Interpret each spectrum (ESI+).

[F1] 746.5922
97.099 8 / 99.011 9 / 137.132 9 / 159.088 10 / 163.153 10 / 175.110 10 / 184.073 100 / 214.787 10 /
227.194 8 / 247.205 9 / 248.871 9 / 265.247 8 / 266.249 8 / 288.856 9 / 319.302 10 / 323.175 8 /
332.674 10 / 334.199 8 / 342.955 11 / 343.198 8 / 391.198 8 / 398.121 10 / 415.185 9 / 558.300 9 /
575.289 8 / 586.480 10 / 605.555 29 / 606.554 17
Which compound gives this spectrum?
Small ions: 137.132 C10H17+. It comes off at 540 s.

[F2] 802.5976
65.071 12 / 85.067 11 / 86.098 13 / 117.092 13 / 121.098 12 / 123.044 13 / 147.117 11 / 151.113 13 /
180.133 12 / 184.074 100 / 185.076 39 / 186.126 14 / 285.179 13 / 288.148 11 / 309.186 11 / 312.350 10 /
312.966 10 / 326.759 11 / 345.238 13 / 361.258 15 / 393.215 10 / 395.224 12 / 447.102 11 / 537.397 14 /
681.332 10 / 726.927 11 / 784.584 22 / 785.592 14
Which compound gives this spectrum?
Probably PC 36:2;O, C44H84NO9P, as [M+H]+. A better scan would help confirm this. It comes off at 554 s.
Fragment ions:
- 117.092 C6H13O2+
- 123.044 C7H7O2+
- 147.117 C11H15+
- 151.113 C10H15O+
- 184.074 C5H15NO4P+
- 309.186 C21H25O2+
- 361.258 C19H37O6+
- 393.215 C21H31NO6+•
- 395.224 C25H31O4+
- 784.584 C44H83NO8P+
- 785.592 C44H84NO8P+•

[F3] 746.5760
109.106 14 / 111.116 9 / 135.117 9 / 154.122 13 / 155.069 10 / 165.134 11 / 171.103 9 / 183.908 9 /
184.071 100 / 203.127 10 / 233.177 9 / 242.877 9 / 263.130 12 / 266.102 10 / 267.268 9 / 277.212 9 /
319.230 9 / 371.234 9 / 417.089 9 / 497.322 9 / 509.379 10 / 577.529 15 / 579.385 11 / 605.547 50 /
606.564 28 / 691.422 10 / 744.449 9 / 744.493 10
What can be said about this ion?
Small ions: 135.117 C10H15+, 111.116 C8H15+. It comes off at 571 s.

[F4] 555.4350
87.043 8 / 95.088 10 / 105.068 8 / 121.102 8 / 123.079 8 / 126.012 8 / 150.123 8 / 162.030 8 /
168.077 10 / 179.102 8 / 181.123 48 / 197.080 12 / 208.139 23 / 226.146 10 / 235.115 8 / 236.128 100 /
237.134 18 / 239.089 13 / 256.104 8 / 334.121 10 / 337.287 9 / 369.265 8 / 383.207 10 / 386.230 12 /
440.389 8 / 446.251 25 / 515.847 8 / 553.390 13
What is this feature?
Small ions: 150.123 C5H16N3O2+, 87.043 C4H7O2+. It comes off at 583 s.

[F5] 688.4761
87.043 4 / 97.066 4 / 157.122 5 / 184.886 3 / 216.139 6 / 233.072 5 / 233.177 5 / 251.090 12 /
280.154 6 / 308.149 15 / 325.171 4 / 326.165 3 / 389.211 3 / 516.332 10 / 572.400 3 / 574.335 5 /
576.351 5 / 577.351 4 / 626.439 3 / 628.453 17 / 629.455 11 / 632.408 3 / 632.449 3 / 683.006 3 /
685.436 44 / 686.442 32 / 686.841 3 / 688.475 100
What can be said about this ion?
Mass differences fit C2H4O2 to 628.453. Small ions: 87.043 C4H7O2+. It comes off at 622 s.

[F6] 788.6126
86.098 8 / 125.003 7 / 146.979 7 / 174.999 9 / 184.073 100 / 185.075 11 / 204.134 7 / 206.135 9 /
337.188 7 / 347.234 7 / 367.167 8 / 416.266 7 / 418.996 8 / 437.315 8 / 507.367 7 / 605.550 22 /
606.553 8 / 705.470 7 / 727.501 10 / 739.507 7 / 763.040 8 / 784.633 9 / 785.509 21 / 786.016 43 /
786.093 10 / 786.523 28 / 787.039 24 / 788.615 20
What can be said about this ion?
Likely formula C44H86NO8P ([M+H]+, ion C44H87NO8P+). It comes off at 641 s.

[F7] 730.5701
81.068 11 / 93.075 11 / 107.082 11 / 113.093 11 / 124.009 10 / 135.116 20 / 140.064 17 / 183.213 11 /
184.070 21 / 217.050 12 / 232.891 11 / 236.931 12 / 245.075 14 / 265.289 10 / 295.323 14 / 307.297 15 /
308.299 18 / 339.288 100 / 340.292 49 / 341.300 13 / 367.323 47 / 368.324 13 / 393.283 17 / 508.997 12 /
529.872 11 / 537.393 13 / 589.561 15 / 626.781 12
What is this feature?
Likely formula C41H80NO7P ([M+H]+, ion C41H81NO7P+). It comes off at 796 s.

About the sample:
Sample origin: Mus musculus
Acquired on: maXis
Study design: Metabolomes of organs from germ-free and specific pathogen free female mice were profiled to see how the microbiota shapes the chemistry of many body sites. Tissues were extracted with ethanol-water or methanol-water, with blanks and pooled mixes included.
Run details: sex: female; extract: ethanol-water (9:1); health: healthy; genotype: specific pathogen free; method: extraction ethanol-water (9:1); C18 positive ESI
Project: 3D Germ Free and Specific Pathogen Free Mice
Accession: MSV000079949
